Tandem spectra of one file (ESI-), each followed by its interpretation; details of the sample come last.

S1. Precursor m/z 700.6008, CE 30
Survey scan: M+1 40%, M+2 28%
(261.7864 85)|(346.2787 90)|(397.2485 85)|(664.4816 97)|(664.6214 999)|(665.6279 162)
Composition C42H83ClNO4-; not identified further. This ion alone may not settle the call. Retention 18.6 min.

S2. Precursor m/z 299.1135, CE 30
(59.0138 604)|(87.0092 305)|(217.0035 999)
Best ion formula, uncertain: C14H19O7-. A better scan would help confirm this. The spectrum may be mixed. Retention 18.6 min.

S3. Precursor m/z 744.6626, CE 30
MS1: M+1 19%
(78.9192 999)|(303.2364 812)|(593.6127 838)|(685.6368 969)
Best ion formula, uncertain: C44H88NO7-. What was isolated is the M+2 isotope of that ion. Retention 18.6 min.

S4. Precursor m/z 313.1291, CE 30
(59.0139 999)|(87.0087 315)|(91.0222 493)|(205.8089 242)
Best ion formula, uncertain: C15H21O7-. This ion alone may not settle the call. (p = 0.83) The spectrum may be mixed. Retention 18.6 min.
Peak assignments: 59.0139: C2H3O2-; 87.0087: C3H3O3-

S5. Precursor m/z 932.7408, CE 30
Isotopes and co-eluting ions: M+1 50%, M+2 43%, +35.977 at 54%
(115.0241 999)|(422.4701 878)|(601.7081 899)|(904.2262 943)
Composition C52H102NO12-; not identified further. A better scan would help confirm this. Retention 18.6 min.

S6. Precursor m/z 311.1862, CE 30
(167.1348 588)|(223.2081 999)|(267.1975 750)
Likely formula C17H28O5 ([M-H]-, ion C17H27O5-). The spectrum may be mixed. Retention 18.6 min.

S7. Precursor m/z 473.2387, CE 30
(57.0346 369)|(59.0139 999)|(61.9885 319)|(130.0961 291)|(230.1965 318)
Best ion formula, uncertain: C23H37O10-. This ion alone may not settle the call. (p = 0.70) The spectrum may be mixed. Retention 18.6 min.
Peak assignments: 57.0346: C3H5O-; 59.0139: C2H3O2-

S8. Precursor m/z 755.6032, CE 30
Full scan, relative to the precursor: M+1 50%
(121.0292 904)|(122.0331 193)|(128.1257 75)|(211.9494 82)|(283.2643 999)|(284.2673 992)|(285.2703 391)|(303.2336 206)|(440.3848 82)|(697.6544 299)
Best ion formula, uncertain: C44H83O9-. A better scan would help confirm this. (p = 0.70). Retention 18.6 min.
Peak assignments: 121.0292: C7H5O2-; 283.2643: C18H35O2-; 303.2336: C20H31O2-

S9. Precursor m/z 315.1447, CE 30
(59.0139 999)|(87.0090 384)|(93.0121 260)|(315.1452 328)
Best ion formula, uncertain: C15H23O7-. A better scan would help confirm this. (p = 0.88) The spectrum may be mixed. Retention 18.6 min.
Peak assignments: 59.0139: C2H3O2-; 87.0090: C3H3O3-; 315.1452: precursor

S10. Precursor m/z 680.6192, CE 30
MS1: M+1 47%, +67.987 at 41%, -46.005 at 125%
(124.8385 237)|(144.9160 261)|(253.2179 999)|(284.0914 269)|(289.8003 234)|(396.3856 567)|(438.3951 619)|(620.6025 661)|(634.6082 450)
Best ion formula, uncertain: C42H82NO5-. (p = 0.78). Retention 18.6 min.
Peak assignments: 253.2179: C16H29O2-; 396.3856: C25H50NO2-; 438.3951: C27H52NO3-

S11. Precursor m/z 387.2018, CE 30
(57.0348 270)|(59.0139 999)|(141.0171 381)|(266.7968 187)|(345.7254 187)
Best ion formula, uncertain: C19H31O8-. (p = 0.85) The spectrum may be mixed. Retention 18.6 min.
Peak assignments: 57.0348: C3H5O-; 59.0139: C2H3O2-

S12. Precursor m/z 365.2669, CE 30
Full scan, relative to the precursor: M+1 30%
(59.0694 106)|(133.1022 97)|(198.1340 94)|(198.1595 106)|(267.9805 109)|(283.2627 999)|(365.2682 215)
Best ion formula, uncertain: C20H38NaO4-. This ion alone may not settle the call. Retention 18.6 min.

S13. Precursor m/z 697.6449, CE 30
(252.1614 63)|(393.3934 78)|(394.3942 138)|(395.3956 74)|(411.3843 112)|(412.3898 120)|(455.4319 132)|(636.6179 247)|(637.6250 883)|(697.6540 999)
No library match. Formula candidates: C42H85N2O5- 0.47. Precursor loses C2H4O2 to 637.6250. The spectrum may be mixed. Retention 18.6 min.

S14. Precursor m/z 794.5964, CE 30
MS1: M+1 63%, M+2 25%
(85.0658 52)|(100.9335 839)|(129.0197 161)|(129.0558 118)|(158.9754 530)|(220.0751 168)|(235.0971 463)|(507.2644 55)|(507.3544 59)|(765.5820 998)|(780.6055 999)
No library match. No confident formula. Retention 18.6 min.

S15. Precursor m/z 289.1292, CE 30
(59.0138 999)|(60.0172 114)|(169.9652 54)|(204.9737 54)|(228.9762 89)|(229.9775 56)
Best ion formula, uncertain: C13H21O7-. A better scan would help confirm this. (p = 0.79) The spectrum may be mixed. Retention 18.6 min.
Peak assignments: 59.0138: C2H3O2-

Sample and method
Sample origin: Caenorhabditis elegans
Instrument: Thermo Orbitrap ID-X Tribrid
Preparation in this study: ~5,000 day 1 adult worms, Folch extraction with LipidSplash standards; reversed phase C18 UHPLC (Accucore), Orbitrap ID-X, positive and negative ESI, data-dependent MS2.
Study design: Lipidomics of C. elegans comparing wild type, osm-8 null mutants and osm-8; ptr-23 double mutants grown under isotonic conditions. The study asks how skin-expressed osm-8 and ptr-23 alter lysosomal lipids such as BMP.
This injection: material: whole worms (day 1 adults); method: negative mode lipidomics, C18; medium: NGM plates with OP50, 51 mM NaCl; genotype: wild type; time: day 1 adult
Study: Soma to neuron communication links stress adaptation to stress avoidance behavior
